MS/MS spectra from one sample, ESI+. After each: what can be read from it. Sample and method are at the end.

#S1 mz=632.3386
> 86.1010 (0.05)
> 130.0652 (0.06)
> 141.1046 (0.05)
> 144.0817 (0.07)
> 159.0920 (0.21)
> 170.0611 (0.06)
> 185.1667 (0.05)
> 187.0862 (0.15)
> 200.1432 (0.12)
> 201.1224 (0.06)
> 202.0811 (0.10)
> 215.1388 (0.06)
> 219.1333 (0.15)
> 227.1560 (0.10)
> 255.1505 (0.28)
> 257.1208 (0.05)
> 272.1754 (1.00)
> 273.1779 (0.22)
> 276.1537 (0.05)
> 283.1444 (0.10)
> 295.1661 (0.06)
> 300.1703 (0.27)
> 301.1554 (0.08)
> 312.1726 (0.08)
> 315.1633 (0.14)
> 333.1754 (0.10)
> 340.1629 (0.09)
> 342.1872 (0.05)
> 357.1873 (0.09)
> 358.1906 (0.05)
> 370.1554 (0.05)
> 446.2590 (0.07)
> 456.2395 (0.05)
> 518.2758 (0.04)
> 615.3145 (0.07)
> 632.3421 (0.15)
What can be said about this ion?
Tentative composition C30H46N7O8+. This scan alone may not settle the call. Observed at 3.8 min.
Peak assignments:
632.3421 C30H46N7O8+ precursor
615.3145 C30H43N6O8+ (loss of NH3)
446.2590 C19H36N5O7+
358.1906 C11H28N5O8+
333.1754 C13H25N4O6+
312.1726 C23H22N+
301.1554 C17H21N2O3+
300.1703 C17H22N3O2+
283.1444 C17H19N2O2+
276.1537 C11H22N3O5+
272.1754 C16H22N3O+
255.1505 C16H19N2O+
215.1388 C10H19N2O3+
202.0811 C7H12N3O4+
201.1224 C9H17N2O3+
200.1432 C14H18N+
187.0862 C11H11N2O+
159.0920 C10H11N2+
130.0652 C9H8N+

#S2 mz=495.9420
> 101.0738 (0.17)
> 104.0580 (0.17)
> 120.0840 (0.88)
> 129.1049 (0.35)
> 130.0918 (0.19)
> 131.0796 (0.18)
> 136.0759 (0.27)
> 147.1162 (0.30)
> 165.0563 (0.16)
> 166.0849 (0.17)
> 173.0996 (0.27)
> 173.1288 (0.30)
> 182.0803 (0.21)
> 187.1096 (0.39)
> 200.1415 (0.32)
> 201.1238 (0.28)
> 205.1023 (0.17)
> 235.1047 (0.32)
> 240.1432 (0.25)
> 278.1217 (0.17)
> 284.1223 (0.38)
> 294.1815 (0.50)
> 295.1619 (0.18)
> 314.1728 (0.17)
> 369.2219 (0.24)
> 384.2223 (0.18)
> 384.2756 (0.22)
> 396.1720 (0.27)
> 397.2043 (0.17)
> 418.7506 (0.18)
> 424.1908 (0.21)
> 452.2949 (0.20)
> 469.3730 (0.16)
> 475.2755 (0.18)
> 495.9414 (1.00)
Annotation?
Low-mass fragments fit 147.1162 C11H15+, 136.0759 C8H10NO+. No confident formula. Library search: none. Observed at 3.9 min.

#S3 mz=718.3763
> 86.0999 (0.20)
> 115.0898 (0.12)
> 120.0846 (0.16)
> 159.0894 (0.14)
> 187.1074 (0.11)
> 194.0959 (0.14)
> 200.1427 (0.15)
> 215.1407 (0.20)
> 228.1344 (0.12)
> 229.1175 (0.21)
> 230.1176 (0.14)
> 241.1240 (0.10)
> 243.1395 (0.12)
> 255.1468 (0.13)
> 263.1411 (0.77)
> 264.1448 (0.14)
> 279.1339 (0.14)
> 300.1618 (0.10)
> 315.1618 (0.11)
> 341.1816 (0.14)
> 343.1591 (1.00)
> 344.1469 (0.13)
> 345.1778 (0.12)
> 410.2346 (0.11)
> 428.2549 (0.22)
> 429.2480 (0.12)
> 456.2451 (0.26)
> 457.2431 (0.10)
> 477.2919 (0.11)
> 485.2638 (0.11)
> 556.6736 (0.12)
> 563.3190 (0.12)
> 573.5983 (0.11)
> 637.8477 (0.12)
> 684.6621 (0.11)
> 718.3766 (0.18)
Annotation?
C34H52N7O10+; most likely C34H51N7O10 as [M+H]+. No structure assigned. This scan alone may not settle the call. Observed at 4.0 min.
Peak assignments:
718.3766 C34H52N7O10+ precursor
300.1618 C7H22N7O6+
230.1176 C14H16NO2+
228.1344 C10H18N3O3+
215.1407 C13H17N3+•
200.1427 C14H18N+
194.0959 C14H12N+
187.1074 C8H15N2O3+

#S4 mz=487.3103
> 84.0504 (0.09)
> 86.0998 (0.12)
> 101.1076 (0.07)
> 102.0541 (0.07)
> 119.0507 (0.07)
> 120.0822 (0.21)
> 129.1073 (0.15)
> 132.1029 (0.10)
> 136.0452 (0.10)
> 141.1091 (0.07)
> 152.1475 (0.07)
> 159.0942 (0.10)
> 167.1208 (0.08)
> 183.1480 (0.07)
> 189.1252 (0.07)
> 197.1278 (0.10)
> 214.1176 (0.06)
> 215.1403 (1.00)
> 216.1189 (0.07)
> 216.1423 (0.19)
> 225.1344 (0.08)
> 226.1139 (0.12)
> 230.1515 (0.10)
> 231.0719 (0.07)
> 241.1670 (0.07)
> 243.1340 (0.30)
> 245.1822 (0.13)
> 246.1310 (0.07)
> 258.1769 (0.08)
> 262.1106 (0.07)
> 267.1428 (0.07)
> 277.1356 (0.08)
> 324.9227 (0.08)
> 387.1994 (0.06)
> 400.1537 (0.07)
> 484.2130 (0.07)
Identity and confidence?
C23H43N4O7+; most likely C23H42N4O7 as [M+H]+. No structure assigned. This scan alone may not settle the call. Observed at 4.0 min.
Peak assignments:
243.1340 C11H19N2O4+
231.0719 C7H11N4O5+
225.1344 C10H17N4O2+
215.1403 C13H17N3+•
214.1176 C9H16N3O3+
197.1278 C10H17N2O2+
183.1480 C10H19N2O+
102.0541 C4H8NO2+
101.1076 C5H13N2+

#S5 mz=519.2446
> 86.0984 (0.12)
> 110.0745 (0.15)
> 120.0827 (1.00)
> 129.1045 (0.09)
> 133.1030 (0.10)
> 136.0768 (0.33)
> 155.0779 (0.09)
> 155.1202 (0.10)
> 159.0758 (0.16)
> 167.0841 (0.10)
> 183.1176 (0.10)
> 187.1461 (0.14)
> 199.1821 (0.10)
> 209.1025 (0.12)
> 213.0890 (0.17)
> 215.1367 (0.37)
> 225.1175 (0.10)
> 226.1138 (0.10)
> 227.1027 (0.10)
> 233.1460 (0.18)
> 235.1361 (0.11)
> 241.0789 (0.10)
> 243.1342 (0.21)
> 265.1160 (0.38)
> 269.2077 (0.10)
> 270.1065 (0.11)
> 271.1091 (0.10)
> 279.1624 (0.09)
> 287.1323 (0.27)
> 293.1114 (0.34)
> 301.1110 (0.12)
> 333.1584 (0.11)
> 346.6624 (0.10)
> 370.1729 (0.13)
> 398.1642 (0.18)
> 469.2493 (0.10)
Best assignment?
Tentative composition C25H35N4O8+. This scan alone may not settle the call. Observed at 4.0 min.
Chance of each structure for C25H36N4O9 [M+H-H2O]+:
0.11 CCC(C)C(NC(=O)C(CCC(=O)O)NC(=O)C(CCC(=O)O)NC(=O)C(N)Cc1ccccc1)C(=O)O
0.89 none of these
Peak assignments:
398.1642 C18H26N2O8+•
333.1584 C18H23NO5+•
293.1114 C14H17N2O5+
270.1065 C11H16N3O5+
265.1160 C13H17N2O4+
243.1342 C11H19N2O4+
235.1361 C17H17N+•
227.1027 C10H15N2O4+
225.1175 C6H17N4O5+
183.1176 C14H15+
167.0841 C13H11+
159.0758 C6H11N2O3+

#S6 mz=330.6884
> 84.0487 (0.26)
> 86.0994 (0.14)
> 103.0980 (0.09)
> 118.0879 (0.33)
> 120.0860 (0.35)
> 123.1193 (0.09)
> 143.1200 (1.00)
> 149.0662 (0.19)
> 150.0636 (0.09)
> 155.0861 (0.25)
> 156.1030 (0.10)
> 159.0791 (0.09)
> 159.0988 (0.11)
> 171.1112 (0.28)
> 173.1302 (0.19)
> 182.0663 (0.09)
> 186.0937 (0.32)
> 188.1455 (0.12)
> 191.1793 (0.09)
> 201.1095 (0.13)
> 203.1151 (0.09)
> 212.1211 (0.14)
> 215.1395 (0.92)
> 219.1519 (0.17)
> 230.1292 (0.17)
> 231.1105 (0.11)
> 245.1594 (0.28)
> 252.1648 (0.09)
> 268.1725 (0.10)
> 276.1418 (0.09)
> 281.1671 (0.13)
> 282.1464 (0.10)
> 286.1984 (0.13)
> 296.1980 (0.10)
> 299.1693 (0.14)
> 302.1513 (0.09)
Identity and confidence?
Low-mass fragments fit 103.0980 C3H11N4+. No confident formula. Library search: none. Observed at 4.0 min.

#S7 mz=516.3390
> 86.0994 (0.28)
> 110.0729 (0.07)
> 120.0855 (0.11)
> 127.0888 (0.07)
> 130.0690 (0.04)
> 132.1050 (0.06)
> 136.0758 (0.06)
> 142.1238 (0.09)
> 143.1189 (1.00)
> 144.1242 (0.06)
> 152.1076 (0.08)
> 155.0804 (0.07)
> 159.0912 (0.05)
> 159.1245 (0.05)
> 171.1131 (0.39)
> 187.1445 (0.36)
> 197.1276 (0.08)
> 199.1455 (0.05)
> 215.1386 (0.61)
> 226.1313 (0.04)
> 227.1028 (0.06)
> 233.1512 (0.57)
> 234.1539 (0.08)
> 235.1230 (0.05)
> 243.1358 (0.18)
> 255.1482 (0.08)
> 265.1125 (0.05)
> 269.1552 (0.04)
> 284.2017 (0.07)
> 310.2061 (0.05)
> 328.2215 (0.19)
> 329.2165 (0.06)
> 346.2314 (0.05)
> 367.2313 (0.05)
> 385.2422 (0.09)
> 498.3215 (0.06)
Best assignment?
C24H46N5O7+; most likely C24H45N5O7 as [M+H]+. No structure assigned. Class: Carboxylic acids and derivatives. Observed at 4.0 min.
Peak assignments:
385.2422 C18H33N4O5+
367.2313 C18H31N4O4+
346.2314 C16H32N3O5+
329.2165 C15H29N4O4+
328.2215 C16H30N3O4+
310.2061 C11H28N5O5+
265.1125 C8H17N4O6+
255.1482 C16H19N2O+
235.1230 C16H15N2+
233.1512 C13H19N3O+•
227.1028 C10H15N2O4+
215.1386 C10H19N2O3+
197.1276 C10H17N2O2+
187.1445 C9H19N2O2+
171.1131 C8H15N2O2+
159.1245 C6H15N4O+
159.0912 C10H11N2+
155.0804 C7H11N2O2+
152.1076 C9H14NO+
136.0758 C8H10NO+

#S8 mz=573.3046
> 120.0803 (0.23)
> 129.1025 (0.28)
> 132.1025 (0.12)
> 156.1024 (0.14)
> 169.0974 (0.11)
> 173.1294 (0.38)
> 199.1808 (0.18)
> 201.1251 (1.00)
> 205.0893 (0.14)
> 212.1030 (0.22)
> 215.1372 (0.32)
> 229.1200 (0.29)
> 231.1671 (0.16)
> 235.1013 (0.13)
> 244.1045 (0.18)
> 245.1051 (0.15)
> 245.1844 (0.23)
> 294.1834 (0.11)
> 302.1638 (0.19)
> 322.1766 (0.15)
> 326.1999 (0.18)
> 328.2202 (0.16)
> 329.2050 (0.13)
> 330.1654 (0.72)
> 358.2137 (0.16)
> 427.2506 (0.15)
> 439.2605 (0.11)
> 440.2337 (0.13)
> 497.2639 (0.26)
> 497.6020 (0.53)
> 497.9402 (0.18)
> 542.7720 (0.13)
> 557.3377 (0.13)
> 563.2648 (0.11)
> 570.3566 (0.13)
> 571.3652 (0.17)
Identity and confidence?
Low-mass fragments fit 156.1024 C8H14NO2+, 132.1025 C6H14NO2+, 129.1025 C6H13N2O+, 120.0803 C8H10N+. No confident formula. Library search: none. Observed at 4.0 min.

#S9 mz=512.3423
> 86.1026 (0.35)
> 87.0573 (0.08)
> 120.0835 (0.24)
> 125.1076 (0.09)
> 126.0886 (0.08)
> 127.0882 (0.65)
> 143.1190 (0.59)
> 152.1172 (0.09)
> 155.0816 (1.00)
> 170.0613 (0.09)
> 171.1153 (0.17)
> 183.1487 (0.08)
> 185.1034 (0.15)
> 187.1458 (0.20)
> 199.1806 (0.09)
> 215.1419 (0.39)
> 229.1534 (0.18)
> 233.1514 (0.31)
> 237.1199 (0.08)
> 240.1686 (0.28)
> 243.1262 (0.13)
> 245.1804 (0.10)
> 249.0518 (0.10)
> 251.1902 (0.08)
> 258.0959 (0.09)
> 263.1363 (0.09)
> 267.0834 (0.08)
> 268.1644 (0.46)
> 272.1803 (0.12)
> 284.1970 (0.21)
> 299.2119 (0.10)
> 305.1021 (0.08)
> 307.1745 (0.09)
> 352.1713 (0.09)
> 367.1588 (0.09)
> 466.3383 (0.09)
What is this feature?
Tentative composition C25H46N5O6+. This scan alone may not settle the call. Observed at 4.0 min.
Peak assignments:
466.3383 C24H44N5O4+ (loss of CH2O2)
307.1745 C15H23N4O3+
284.1970 C14H26N3O3+
268.1644 C13H22N3O3+
243.1262 C15H17NO2+•
240.1686 C12H22N3O2+
229.1534 C11H21N2O3+
215.1419 C15H19O+
199.1806 C11H23N2O+
185.1034 C7H13N4O2+
183.1487 C10H19N2O+
171.1153 C13H15+
155.0816 C7H11N2O2+
152.1172 C8H14N3+
125.1076 C7H13N2+

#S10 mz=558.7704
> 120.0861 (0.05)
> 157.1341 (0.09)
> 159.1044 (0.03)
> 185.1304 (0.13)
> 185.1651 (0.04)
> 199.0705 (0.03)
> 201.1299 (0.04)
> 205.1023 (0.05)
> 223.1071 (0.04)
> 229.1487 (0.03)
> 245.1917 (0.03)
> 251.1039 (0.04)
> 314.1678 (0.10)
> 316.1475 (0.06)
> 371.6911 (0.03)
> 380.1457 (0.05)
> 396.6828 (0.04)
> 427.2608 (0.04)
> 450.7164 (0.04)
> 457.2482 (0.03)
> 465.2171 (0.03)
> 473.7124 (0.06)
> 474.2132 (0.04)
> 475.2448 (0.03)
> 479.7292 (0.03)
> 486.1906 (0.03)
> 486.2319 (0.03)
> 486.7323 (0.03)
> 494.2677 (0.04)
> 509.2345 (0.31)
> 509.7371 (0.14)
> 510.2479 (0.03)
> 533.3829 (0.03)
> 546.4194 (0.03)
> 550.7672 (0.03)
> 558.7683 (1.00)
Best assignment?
Low-mass fragments fit 157.1341 C8H17N2O+. No confident formula. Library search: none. Observed at 4.1 min.

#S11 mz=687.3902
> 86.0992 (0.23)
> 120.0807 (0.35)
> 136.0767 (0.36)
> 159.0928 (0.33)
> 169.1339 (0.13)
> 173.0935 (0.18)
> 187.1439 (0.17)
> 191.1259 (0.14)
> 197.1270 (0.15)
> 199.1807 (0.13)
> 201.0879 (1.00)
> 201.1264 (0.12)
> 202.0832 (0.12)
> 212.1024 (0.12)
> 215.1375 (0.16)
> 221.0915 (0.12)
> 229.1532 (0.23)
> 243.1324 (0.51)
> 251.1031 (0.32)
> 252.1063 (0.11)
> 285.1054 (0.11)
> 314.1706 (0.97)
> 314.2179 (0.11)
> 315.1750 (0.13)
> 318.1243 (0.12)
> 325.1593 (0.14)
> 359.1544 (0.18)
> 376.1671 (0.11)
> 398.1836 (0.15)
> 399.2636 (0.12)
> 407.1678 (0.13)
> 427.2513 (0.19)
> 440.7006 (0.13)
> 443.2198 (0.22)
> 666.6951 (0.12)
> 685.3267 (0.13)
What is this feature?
C31H55N6O11+; most likely C31H54N6O11 as [M+H]+. No structure assigned. This scan alone may not settle the call. Observed at 4.1 min.
Peak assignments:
443.2198 C17H35N2O11+
399.2636 C24H35N2O3+
314.2179 C14H28N5O3+
314.1706 C14H24N3O5+
243.1324 C11H19N2O4+
229.1532 C11H21N2O3+
221.0915 C11H13N2O3+
215.1375 C10H19N2O3+
212.1024 C9H14N3O3+
201.1264 C14H17O+
199.1807 C11H23N2O+
197.1270 C10H17N2O2+
187.1439 C9H19N2O2+
173.0935 C10H11N3+•
169.1339 C9H17N2O+
120.0807 C8H10N+

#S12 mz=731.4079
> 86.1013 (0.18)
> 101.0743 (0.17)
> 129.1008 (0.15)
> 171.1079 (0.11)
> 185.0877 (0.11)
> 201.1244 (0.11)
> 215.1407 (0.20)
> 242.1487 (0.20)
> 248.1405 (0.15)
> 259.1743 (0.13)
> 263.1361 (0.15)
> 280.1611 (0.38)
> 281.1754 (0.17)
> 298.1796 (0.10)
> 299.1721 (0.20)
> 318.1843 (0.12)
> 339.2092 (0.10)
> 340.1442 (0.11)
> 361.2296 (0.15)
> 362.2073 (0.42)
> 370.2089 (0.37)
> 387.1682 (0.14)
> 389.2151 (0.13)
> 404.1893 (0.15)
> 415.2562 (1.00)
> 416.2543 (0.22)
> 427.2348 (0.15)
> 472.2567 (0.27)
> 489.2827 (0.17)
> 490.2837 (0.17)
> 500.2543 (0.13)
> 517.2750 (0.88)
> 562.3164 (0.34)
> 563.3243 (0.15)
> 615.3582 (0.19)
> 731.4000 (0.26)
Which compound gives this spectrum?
C35H55N8O9+; most likely C35H54N8O9 as [M+H]+. No structure assigned. This scan alone may not settle the call. Observed at 4.1 min.
Peak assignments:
731.4000 C35H55N8O9+ precursor
472.2567 C24H34N5O5+
318.1843 C22H24NO+
298.1796 C19H24NO2+
280.1611 C9H22N5O5+
242.1487 C11H20N3O3+
215.1407 C13H17N3+•
201.1244 C9H17N2O3+

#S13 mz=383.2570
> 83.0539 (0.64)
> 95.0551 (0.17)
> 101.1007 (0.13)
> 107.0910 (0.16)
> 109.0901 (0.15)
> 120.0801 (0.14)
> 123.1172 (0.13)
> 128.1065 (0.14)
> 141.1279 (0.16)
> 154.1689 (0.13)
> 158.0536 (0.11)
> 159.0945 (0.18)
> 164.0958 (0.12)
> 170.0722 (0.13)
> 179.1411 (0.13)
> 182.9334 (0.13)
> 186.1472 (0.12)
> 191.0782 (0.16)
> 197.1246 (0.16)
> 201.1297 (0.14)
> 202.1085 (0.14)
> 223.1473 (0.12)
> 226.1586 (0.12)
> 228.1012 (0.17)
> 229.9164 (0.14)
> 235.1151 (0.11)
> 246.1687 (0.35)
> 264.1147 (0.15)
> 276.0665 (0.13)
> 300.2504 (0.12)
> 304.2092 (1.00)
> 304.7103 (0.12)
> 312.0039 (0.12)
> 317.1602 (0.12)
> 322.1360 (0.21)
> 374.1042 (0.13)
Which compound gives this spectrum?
Low-mass fragments fit 141.1279 C9H17O+, 123.1172 C9H15+, 120.0801 C8H10N+. No confident formula. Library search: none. Observed at 4.1 min.

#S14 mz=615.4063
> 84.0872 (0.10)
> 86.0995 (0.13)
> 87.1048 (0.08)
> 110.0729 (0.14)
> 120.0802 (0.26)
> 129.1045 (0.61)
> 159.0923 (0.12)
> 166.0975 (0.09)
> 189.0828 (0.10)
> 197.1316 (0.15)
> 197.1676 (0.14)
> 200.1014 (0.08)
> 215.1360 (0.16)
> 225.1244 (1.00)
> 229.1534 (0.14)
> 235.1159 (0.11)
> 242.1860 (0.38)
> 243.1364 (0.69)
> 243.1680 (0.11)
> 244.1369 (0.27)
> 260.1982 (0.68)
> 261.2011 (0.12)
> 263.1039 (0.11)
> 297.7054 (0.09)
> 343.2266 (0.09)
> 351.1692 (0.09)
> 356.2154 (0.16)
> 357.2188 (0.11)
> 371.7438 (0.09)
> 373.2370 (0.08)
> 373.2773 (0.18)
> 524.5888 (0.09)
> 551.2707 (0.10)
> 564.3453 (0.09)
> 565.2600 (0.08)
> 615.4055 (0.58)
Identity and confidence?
C29H55N6O8+; most likely C29H54N6O8 as [M+H]+. No structure assigned. Observed at 4.1 min.
Peak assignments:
615.4055 C29H55N6O8+ precursor
373.2773 C18H37N4O4+
373.2370 C12H33N6O7+
343.2266 C11H31N6O6+
242.1860 C12H24N3O2+
229.1534 C11H21N2O3+
225.1244 C11H17N2O3+
200.1014 C8H14N3O3+
197.1316 C15H17+
166.0975 C8H12N3O+
159.0923 C10H11N2+
120.0802 C8H10N+

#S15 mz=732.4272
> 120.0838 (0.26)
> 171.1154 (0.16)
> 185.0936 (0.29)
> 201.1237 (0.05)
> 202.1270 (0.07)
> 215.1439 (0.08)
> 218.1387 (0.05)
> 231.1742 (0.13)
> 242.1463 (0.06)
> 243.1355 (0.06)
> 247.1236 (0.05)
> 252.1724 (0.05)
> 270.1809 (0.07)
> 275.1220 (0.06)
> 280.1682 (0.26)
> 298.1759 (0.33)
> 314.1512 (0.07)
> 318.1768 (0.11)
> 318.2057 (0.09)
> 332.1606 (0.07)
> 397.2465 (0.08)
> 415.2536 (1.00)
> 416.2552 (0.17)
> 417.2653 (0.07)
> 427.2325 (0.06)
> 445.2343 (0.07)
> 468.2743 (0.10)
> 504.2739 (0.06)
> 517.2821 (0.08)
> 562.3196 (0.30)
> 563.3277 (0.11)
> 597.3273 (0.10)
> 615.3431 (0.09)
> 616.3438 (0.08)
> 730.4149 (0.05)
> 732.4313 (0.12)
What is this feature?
C36H58N7O9+; most likely C36H57N7O9 as [M+H]+. No structure assigned. This scan alone may not settle the call. Observed at 4.1 min.
Peak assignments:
732.4313 C36H58N7O9+ precursor
597.3273 C32H45N4O7+
563.3277 C30H47N2O8+
504.2739 C20H38N7O8+
445.2343 C24H33N2O6+
415.2536 C19H35N4O6+
318.2057 C19H28NO3+
318.1768 C12H24N5O5+
280.1682 C19H22NO+
275.1220 C11H19N2O6+
270.1809 C13H24N3O3+
252.1724 C18H22N+
247.1236 C17H15N2+
242.1463 C6H20N5O5+
231.1742 C16H23O+
215.1439 C15H19O+
201.1237 C9H17N2O3+
185.0936 C11H11N3+•
171.1154 C13H15+

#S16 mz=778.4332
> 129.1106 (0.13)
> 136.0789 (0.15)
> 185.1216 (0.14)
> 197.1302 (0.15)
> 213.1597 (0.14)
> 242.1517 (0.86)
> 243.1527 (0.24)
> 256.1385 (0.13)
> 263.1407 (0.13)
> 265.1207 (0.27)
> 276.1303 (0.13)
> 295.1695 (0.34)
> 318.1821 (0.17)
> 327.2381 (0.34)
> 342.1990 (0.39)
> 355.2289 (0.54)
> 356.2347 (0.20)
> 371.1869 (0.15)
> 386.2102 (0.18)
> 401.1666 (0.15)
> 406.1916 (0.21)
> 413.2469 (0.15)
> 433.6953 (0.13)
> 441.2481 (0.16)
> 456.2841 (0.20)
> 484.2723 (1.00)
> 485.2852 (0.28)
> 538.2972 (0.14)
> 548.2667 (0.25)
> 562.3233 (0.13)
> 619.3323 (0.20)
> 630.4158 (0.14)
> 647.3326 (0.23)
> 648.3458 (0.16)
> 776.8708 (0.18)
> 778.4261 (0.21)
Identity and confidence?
C37H60N7O11+; most likely C37H59N7O11 as [M+H]+. No structure assigned. This scan alone may not settle the call. Observed at 4.1 min.
Peak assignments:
778.4261 C37H60N7O11+ precursor
456.2841 C26H38N3O4+
327.2381 C16H31N4O3+
276.1303 C9H18N5O5+
213.1597 C11H21N2O2+

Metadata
Sample origin: Homo sapiens
Instrument: maXis
Clinical group: cystic fibrosis
Extract: ethyl acetate and methanol
Method: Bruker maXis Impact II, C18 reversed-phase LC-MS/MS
Material: sputum
Dataset: Longitudinal CF Sputum Samples
